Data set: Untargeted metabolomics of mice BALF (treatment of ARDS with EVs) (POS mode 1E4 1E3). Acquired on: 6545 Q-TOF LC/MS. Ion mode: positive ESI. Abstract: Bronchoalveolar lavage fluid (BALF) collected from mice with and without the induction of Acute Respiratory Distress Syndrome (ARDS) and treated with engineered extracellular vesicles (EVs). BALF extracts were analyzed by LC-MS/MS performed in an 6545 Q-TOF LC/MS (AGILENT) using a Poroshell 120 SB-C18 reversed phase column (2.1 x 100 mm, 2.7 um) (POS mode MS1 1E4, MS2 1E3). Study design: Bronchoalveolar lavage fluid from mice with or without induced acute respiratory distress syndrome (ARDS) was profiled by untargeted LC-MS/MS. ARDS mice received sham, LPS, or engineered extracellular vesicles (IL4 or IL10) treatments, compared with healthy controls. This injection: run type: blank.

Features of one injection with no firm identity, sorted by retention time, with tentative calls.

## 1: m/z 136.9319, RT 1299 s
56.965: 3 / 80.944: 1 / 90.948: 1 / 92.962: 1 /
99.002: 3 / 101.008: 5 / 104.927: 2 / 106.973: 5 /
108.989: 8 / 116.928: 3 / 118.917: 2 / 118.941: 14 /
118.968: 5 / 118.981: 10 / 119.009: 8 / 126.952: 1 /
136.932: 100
Reads as inorganic or metal-containing ion. A better scan would help confirm this.

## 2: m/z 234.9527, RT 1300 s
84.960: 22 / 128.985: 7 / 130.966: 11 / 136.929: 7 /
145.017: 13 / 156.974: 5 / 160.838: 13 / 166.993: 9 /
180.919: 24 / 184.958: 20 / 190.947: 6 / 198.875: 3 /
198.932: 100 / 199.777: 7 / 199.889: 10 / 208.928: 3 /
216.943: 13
Reads as inorganic or metal-containing ion. A better scan would help confirm this.

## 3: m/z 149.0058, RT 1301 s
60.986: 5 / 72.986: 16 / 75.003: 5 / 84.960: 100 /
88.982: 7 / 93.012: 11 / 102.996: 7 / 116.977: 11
Reads as inorganic or metal-containing ion.

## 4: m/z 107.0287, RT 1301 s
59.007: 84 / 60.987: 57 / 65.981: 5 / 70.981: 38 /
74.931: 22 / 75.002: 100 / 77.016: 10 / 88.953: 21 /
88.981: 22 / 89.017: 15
Losses from the precursor: H2O to 89.017, CH4O to 75.002, C2H6O to 60.987. Formula: undetermined. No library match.

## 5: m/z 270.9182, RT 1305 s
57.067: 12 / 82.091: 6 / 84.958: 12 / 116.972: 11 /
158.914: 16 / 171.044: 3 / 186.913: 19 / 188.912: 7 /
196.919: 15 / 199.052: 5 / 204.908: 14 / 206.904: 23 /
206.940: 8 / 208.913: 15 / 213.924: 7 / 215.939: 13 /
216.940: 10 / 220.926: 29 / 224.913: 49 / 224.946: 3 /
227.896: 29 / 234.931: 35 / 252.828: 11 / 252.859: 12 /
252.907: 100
Losses from the precursor: H2O to 252.907, CH2O2 to 224.913. Formula: undetermined. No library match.

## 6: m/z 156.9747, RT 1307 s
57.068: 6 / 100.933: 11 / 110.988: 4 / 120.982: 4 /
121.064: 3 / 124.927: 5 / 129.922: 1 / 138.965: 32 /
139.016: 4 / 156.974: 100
Reads as inorganic or metal-containing ion. A better scan would help confirm this.

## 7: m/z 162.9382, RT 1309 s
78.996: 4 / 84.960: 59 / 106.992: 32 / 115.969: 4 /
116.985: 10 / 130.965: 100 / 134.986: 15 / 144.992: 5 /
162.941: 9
Reads as inorganic or metal-containing ion.

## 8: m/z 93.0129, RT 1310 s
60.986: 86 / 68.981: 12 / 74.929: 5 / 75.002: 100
CH5N2OS+; most likely CH4N2OS as [M+H]+. No structure assigned.
Possible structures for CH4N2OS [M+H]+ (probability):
hydroxythiourea, NC(=S)NO: 0.11
diazenyl-methyl-oxidosulfanium, C[S+]([O-])N=N: 0.07
hydroxy (1E)-N-aminomethanimidothioate, NN=CSO: 0.04
hydroxy carbamimidothioate, N=C(N)SO: 0.03
methoxysulfanyldiazene, COSN=N: 0.03
something else: 0.72
